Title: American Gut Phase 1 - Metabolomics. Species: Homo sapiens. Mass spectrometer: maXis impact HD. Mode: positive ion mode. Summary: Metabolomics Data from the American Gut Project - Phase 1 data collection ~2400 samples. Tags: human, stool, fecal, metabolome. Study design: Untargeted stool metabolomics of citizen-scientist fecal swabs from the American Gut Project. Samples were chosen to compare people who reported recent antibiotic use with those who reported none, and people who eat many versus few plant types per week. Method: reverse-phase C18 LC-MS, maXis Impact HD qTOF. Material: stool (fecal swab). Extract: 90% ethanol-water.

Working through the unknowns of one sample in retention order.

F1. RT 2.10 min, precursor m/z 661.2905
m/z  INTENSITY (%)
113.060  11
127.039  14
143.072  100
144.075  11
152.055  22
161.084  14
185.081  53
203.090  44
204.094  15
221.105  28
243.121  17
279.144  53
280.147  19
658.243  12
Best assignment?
Small ions: 127.039 C6H7O3+. No formula scored well. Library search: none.

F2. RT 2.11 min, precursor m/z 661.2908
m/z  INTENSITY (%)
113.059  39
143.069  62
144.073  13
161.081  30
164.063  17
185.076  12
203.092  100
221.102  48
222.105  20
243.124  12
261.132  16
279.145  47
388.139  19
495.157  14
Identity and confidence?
Tentative composition C27H49O18+. Another ion of the same compound would help confirm this.

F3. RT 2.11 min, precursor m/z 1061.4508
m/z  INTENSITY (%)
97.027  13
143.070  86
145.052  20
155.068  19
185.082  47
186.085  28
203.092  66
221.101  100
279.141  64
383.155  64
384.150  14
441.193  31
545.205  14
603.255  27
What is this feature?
No formula scored well. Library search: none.

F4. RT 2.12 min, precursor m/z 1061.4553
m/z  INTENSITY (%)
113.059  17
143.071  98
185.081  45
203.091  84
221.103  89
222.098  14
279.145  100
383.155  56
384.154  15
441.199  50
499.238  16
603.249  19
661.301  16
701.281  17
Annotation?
Small ions: 143.071 C7H11O3+, 113.059 C6H9O2+. No formula scored well. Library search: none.

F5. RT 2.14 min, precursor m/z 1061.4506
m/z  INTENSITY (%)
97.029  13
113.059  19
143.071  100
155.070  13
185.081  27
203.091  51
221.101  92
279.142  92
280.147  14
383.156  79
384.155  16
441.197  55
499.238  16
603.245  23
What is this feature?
Small ions: 155.070 C8H11O3+, 97.029 C5H5O2+. No formula scored well. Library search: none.

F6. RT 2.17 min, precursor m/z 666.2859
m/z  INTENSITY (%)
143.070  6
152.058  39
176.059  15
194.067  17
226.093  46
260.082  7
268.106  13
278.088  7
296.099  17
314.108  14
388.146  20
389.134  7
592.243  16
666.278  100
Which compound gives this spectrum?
Small ions: 143.070 C7H11O3+. No formula scored well. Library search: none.

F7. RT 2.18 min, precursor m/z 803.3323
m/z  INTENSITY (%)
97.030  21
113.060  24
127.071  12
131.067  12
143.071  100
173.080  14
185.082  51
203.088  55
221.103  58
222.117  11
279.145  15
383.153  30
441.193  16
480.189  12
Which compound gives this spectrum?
Small ions: 113.060 C6H9O2+. No formula scored well. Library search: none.

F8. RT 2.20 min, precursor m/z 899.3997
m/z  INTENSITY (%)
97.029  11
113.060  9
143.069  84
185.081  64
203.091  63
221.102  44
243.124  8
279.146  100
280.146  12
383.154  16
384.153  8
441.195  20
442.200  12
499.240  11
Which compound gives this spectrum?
Small ions: 113.060 C6H9O2+, 97.029 C5H5O2+. No formula scored well. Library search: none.

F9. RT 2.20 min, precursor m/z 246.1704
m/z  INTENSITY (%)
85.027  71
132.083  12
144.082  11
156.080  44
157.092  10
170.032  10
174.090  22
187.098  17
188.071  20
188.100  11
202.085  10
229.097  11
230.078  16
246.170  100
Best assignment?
Tentative composition C12H24NO4+.

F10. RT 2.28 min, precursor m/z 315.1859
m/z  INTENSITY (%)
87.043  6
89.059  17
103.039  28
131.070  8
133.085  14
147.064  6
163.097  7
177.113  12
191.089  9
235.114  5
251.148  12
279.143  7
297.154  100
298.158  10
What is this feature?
Probably not a sample metabolite as such: magnesium adduct ion, MgC15H31O3S+. Estimated probability 0.50.

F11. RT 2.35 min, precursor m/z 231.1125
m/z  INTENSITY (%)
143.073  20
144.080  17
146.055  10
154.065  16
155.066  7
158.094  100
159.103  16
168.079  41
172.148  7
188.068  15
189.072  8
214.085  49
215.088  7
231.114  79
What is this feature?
Composition C13H15N2O2+; not identified further.

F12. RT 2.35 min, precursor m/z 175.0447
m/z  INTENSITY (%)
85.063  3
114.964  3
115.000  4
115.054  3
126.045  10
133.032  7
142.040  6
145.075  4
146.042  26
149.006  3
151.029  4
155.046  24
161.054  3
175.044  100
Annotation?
Small ions: 115.054 C9H7+. No formula scored well. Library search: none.

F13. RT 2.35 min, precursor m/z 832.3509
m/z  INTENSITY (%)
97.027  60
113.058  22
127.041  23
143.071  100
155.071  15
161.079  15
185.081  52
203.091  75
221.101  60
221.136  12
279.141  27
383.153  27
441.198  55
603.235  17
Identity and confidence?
Small ions: 155.071 C8H11O3+. No formula scored well. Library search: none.

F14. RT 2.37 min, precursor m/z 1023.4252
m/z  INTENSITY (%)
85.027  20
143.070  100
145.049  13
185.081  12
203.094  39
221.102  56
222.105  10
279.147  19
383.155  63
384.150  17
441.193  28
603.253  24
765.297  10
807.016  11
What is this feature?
Small ions: 143.070 C7H11O3+. No formula scored well. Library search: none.

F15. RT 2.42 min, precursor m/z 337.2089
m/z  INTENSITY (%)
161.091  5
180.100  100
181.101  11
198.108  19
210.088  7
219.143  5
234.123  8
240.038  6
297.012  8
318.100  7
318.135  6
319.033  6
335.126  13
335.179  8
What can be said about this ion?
Tentative composition C16H30N2NaO4+. A better scan would help confirm this. Estimated probability 0.80.
Peak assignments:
- 180.100 = C8H15NNaO2+
- 161.091 = C6H13N2O3+

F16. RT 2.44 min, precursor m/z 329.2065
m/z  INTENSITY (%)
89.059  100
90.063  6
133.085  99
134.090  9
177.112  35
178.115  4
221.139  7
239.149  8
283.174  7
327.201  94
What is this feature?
Small ions: 133.085 C6H13O3+, 89.059 C4H9O2+. No formula scored well. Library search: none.

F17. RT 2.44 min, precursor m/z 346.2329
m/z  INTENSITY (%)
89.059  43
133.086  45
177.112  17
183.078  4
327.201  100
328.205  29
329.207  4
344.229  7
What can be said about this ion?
Small ions: 133.086 C6H13O3+, 89.059 C4H9O2+. No formula scored well. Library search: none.

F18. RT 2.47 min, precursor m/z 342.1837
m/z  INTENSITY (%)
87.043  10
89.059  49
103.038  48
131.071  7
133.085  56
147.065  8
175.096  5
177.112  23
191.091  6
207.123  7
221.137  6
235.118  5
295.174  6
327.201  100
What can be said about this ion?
Probably not a sample metabolite as such: magnesium adduct ion, MgC18H28N3S+. Estimated probability 0.64.

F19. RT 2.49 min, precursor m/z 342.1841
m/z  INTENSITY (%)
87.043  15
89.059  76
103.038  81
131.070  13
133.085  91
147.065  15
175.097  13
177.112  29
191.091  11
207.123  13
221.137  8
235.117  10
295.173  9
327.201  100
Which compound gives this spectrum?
Probably not a sample metabolite as such: magnesium adduct ion, MgC18H28N3S+. Estimated probability 0.64.

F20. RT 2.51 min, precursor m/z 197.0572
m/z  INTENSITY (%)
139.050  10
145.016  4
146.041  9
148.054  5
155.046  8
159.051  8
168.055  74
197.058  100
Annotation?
Tentative composition C11H10NaO2+. Another ion of the same compound would help confirm this. Estimated probability 0.82.
Peak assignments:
- 197.058 = C11H10NaO2+ (precursor)
- 168.055 = C10H9NaO+•
- 155.046 = C9H8NaO+

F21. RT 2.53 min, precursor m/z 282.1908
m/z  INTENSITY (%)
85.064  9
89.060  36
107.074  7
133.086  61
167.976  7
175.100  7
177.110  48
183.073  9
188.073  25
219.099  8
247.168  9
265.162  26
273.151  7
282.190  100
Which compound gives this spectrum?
Tentative composition C12H28NO6+.

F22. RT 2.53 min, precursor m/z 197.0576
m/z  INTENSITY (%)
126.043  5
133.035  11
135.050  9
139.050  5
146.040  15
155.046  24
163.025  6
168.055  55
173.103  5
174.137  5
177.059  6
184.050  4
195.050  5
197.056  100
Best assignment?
Tentative composition C11H10NaO2+. Another ion of the same compound would help confirm this. Estimated probability 0.77.
Peak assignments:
- 168.055 = C10H9NaO+•
- 155.046 = C9H8NaO+

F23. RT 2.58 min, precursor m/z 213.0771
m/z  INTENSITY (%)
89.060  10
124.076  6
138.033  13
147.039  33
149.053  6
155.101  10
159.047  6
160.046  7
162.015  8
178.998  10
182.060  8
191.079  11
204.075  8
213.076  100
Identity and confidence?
Small ions: 124.076 C7H10NO+, 89.060 C4H9O2+. No formula scored well. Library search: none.

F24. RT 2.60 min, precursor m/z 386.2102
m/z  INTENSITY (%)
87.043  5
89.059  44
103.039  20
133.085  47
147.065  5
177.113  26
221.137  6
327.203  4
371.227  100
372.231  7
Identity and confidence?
Probably not a sample metabolite as such: magnesium adduct ion, MgC13H34N2O9+. Estimated probability 0.74.

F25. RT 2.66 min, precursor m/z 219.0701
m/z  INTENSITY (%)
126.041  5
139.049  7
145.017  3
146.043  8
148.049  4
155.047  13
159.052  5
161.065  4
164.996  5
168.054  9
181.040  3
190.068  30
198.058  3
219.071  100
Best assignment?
No formula scored well. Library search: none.

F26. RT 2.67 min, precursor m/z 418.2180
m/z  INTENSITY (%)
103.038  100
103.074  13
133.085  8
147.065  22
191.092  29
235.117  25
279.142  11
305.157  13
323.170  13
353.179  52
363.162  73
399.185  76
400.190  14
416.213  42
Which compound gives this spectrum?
Small ions: 147.065 C6H11O4+, 103.038 C4H7O3+. No formula scored well. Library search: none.

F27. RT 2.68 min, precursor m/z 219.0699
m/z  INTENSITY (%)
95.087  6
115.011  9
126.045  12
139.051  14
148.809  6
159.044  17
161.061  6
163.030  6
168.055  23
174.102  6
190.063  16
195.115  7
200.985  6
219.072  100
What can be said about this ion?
No formula scored well. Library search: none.

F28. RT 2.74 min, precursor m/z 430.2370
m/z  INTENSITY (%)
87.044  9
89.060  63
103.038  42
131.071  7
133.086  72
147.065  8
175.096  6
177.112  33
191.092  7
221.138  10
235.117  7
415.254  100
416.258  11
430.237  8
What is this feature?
Small ions: 133.086 C6H13O3+, 103.038 C4H7O3+, 89.060 C4H9O2+, 87.044 C4H7O2+. No formula scored well. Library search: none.

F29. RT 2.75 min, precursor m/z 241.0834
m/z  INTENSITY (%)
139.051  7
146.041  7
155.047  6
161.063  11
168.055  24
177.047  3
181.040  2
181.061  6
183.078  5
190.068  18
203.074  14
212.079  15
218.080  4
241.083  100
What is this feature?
Mass differences fit C2H4O2 to 181.061. Small ions: 168.055 C10H6N3+. No formula scored well. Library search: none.
